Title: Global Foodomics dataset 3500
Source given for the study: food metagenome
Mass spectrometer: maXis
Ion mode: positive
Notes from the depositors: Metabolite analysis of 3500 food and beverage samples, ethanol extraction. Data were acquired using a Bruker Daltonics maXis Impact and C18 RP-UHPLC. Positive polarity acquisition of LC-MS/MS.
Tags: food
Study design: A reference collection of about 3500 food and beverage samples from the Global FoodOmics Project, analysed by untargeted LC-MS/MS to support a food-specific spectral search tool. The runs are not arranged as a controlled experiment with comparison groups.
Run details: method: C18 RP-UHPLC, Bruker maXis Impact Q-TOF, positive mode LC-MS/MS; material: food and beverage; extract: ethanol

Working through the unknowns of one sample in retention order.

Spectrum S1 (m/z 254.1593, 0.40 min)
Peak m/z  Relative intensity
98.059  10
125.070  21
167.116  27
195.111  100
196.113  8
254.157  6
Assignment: Tentatively Verpacamide A, NC(N)=NCCCC1NC(=O)C2CCCN2C1=O or a related isomer (C11H19N5O2, [M+H]+). Class: Carboxylic acids and derivatives.
Ranked candidates for C11H19N5O2 [M+H]+: Verpacamide A, NC(N)=NCCCC1NC(=O)C2CCCN2C1=O: 0.68; none of these: 0.32
Peaks: 254.157 = C11H20N5O2+ (precursor); 195.111 = C10H15N2O2+; 167.116 = C9H15N2O+; 125.070 = C6H9N2O+; 98.059 = C5H8NO+

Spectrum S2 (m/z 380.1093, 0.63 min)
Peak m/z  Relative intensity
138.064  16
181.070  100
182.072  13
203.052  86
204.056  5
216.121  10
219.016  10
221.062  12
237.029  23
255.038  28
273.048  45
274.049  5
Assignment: Formula candidates: C16H18N3O8+, score 0.18; C14H23NO9P+, score 0.12.

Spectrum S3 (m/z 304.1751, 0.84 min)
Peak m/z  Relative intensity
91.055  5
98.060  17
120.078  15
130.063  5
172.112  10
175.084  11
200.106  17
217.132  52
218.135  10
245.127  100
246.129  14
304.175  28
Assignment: [M+H]+ of C15H21N5O2; probably N=C(N)NCCCC1NC(=O)C(Cc2ccccc2)NC1=O or a near isomer. Class: Carboxylic acids and derivatives.
Ranked candidates for C15H21N5O2 [M+H]+: N=C(N)NCCCC1NC(=O)C(Cc2ccccc2)NC1=O: 0.74; none of these: 0.26
Peaks: 304.175 = C15H22N5O2+ (precursor); 245.127 = C14H17N2O2+; 217.132 = C13H17N2O+; 200.106 = C13H14NO+; 175.084 = C10H11N2O+; 130.063 = C9H8N+; 120.078 = C8H10N+; 98.060 = C5H8NO+; 91.055 = C7H7+

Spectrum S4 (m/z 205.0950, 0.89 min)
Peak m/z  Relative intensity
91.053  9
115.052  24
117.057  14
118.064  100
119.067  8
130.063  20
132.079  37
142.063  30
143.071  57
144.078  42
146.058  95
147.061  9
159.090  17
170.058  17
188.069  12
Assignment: [M+H]+ of C11H12N2O2, probably Tryptophan, NC(Cc1c[nH]c2ccccc12)C(=O)O. Class: Indoles and derivatives.
Ranked candidates for C11H12N2O2 [M+H]+: Tryptophan, NC(Cc1c[nH]c2ccccc12)C(=O)O: 0.72; none of these: 0.28
Peaks: 188.069 = C11H10NO2+; 170.058 = C11H8NO+; 159.090 = C10H11N2+ tryptophan immonium; 146.058 = C9H8NO+; 144.078 = C10H10N+; 142.063 = C10H8N+; 132.079 = C9H10N+; 130.063 = C9H8N+ indolylmethyl (quinolinium); 118.064 = C8H8N+; 115.052 = C9H7+; 91.053 = C7H7+

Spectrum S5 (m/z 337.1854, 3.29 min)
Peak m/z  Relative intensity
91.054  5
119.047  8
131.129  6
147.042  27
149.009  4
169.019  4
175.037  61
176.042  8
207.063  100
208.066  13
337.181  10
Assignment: [M+H]+ of C16H24N4O4; best candidate, uncertain: Sinapoylagmatine, COc1cc(C=CC(=O)NCCCCN=C(N)N)cc(OC)c1O. Class: Cinnamic acids and derivatives.
Ranked candidates for C16H24N4O4 [M+H]+: Sinapoylagmatine, COc1cc(C=CC(=O)NCCCCN=C(N)N)cc(OC)c1O: 0.66; none of these: 0.34
Peaks: 337.181 = C16H25N4O4+ (precursor); 207.063 = C11H11O4+; 175.037 = C10H7O3+; 147.042 = C9H7O2+; 119.047 = C8H7O+; 91.054 = C7H7+

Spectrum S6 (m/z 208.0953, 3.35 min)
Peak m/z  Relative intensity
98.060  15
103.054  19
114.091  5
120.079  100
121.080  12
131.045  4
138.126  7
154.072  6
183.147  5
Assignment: [M+H]+ of C11H13NO3, probably N-acetylphenylalanine, CC(=O)NC(Cc1ccccc1)C(=O)O. Class: Carboxylic acids and derivatives.
Ranked candidates for C11H13NO3 [M+H]+: N-acetylphenylalanine, CC(=O)NC(Cc1ccccc1)C(=O)O: 0.88; none of these: 0.12
Peaks: 120.079 = C8H10N+ phenylalanine immonium; 103.054 = C8H7+; 98.060 = C5H8NO+

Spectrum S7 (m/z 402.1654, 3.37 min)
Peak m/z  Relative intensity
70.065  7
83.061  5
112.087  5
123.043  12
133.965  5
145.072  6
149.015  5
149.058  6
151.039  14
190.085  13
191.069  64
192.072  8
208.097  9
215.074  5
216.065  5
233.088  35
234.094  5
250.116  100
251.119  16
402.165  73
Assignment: Likely formula C20H23N3O6 ([M+H]+, ion C20H24N3O6+).
Peaks: 402.165 = C20H24N3O6+ (precursor); 250.116 = C12H16N3O3+; 233.088 = C12H13N2O3+; 216.065 = C12H10NO3+; 191.069 = C11H11O3+; 190.085 = C11H12NO2+; 149.058 = C9H9O2+; 123.043 = C7H7O2+; 112.087 = C5H10N3+; 83.061 = C4H7N2+; 70.065 = C4H8N+

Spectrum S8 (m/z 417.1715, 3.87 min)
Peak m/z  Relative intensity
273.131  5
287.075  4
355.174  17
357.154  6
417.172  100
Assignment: Ion formula C17H30NaO10+; adduct and structure open. A better scan would help confirm this.

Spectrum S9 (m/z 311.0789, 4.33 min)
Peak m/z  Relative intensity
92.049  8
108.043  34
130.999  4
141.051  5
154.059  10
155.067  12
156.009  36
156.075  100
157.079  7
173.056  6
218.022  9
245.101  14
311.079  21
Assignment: [M+H]+ of C12H14N4O4S, probably Sulfadimethoxine, COc1cc(NS(=O)(=O)c2ccc(N)cc2)nc(OC)n1. Class: Benzene and substituted derivatives.
Ranked candidates for C12H14N4O4S [M+H]+: Sulfadimethoxine, COc1cc(NS(=O)(=O)c2ccc(N)cc2)nc(OC)n1: 0.79; sulphamoprine, COc1cc(OC)nc(NS(=O)(=O)c2ccc(N)cc2)n1: 0.09; Sulfadoxine, COc1ncnc(NS(=O)(=O)c2ccc(N)cc2)c1OC: 0.05; none of these: 0.07
Peaks: 311.079 = C12H15N4O4S+ (precursor); 245.101 = C12H13N4O2+; 156.075 = C6H10N3O2+; 156.009 = C6H6NO2S+; 154.059 = C6H8N3O2+; 108.043 = C6H6NO+; 92.049 = C6H6N+

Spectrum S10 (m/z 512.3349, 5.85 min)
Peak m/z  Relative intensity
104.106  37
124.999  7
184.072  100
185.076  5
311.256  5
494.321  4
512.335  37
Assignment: Tentatively the lipid LPC 16:0;O (C24H50NO8P, [M+H]+).
Peaks: 512.335 = C24H51NO8P+ (precursor); 494.321 = C24H49NO7P+; 311.256 = C19H35O3+; 124.999 = C2H6O4P+; 104.106 = C5H14NO+

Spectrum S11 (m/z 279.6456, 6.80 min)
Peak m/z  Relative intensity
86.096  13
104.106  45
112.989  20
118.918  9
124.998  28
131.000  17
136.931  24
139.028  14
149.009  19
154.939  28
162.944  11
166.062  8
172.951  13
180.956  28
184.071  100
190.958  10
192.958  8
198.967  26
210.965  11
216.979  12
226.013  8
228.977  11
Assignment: Reads as inorganic or metal-containing ion. A better scan would help confirm this.

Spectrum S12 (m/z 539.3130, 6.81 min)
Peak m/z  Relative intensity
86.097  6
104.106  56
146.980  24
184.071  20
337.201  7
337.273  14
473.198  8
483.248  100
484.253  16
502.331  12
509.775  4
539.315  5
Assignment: Mass differences fit C4H8 to 483.248. Low-mass fragments fit 104.106 C5H14NO+, 86.097 C5H12N+. Often a marker: 104.106 (choline); isomers are possible.

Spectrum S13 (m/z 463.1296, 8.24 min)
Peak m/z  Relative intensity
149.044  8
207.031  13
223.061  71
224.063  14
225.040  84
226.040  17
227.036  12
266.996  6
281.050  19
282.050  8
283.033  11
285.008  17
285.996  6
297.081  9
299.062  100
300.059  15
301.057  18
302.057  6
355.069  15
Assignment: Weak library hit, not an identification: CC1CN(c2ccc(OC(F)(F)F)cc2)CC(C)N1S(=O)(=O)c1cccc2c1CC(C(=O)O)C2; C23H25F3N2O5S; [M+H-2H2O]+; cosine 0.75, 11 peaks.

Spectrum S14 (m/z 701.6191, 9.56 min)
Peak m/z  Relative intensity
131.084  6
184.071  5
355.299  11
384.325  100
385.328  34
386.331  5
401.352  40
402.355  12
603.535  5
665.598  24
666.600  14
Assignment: Best ion formula, uncertain: C44H81N2O4+. Class: Fatty Acyls.
Ranked candidates for C44H80N2O4 [M+H]+: CCCCCCC(O)CCCCCCCCCCC(=O)NCc1cccc(CNC(=O)CCCCCCCCCCC(O)CCCCCC)c1: 0.28; CCCCCCC(O)CCCCCCCCCCC(=O)NCc1ccc(CNC(=O)CCCCCCCCCCC(O)CCCCCC)cc1: 0.17; CCCCCCCC(O)CCCCCCCCCC(=O)NCc1cccc(CNC(=O)CCCCCCCCCC(O)CCCCCCC)c1: 0.03; none of these: 0.52
Peaks: 665.598 = C44H77N2O2+; 401.352 = C26H45N2O+; 384.325 = C26H42NO+; 355.299 = C25H39O+; 131.084 = C10H11+

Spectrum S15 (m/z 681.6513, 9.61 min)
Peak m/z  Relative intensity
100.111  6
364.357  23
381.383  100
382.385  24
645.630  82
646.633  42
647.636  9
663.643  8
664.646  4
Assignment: Tentatively CCCCCCC(O)CCCCCCCCCCC(=O)NCCCCCCNC(=O)CCCCCCCCCCC(O)CCCCCC or a related isomer (C42H84N2O4, [M+H]+). Class: Fatty Acyls.
Ranked candidates for C42H84N2O4 [M+H]+: CCCCCCC(O)CCCCCCCCCCC(=O)NCCCCCCNC(=O)CCCCCCCCCCC(O)CCCCCC: 0.51; CCCCCCCCC(O)CCCCCCCCC(=O)NCCCCCCNC(=O)CCCCCCCCC(O)CCCCCCCC: 0.04; none of these: 0.45
Peaks: 645.630 = C42H81N2O2+; 381.383 = C24H49N2O+; 364.357 = C24H46NO+; 100.111 = C6H14N+

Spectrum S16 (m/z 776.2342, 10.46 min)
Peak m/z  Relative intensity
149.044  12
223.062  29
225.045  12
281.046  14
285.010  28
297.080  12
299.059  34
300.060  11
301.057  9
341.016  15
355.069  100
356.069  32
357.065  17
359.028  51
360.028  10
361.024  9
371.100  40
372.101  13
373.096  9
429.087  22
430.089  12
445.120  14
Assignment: Reads as siloxane background ion.

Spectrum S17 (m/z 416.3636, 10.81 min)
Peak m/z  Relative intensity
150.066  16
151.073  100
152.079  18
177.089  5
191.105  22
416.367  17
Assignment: Formula candidates: C26H46N3O+, score 0.60; C24H51NO2P+, score 0.36. Top candidate: [M+H]+ of C26H45N3O.

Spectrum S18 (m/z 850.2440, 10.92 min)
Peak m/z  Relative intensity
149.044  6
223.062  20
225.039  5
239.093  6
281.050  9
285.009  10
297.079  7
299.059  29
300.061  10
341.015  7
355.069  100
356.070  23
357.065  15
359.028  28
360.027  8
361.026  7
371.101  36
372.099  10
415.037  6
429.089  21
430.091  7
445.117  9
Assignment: Reads as siloxane background ion.

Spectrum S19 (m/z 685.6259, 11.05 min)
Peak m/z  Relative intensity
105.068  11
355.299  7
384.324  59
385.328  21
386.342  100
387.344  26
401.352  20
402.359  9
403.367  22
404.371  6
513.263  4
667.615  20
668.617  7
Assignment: Best ion formula, uncertain: C44H81N2O3+.
Ranked candidates for C44H80N2O3 [M+H]+: CCCCCCCCCCCCCCCCCC(=O)NCc1cccc(CNC(=O)CCCCCCCCCCC(O)CCCCCC)c1: 0.26; none of these: 0.74
Peaks: 403.367 = C26H47N2O+; 401.352 = C26H45N2O+; 386.342 = C26H44NO+; 384.324 = C26H42NO+; 355.299 = C25H39O+; 105.068 = C8H9+

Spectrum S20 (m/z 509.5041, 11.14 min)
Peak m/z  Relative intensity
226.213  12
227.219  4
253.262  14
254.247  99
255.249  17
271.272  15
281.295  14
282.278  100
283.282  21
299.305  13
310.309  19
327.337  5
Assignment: Tentatively N-[2-(tetradecanoylamino)ethyl]hexadecanamide, CCCCCCCCCCCCCCCC(=O)NCCNC(=O)CCCCCCCCCCCCC or a related isomer (C32H64N2O2, [M+H]+). Class: Fatty Acyls.
Ranked candidates for C32H64N2O2 [M+H]+: N-[2-(tetradecanoylamino)ethyl]hexadecanamide, CCCCCCCCCCCCCCCC(=O)NCCNC(=O)CCCCCCCCCCCCC: 0.50; none of these: 0.50
Peaks: 327.337 = C20H43N2O+; 310.309 = C20H40NO+; 299.305 = C18H39N2O+; 282.278 = C18H36NO+; 281.295 = C18H37N2+; 271.272 = C16H35N2O+; 254.247 = C16H32NO+; 253.262 = C16H33N2+; 226.213 = C14H28NO+

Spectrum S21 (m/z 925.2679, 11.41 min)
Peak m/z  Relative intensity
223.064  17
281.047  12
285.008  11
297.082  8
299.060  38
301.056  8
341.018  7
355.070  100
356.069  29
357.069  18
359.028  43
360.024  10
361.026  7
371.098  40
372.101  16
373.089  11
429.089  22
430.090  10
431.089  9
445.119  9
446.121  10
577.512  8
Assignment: Reads as siloxane background ion.

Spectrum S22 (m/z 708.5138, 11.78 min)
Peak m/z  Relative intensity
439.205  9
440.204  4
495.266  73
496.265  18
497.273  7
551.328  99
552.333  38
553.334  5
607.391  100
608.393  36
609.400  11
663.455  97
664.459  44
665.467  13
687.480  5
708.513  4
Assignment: Mass differences fit C2H7N to 663.455. Formula candidates: C37H75NO9P+, score 0.26.
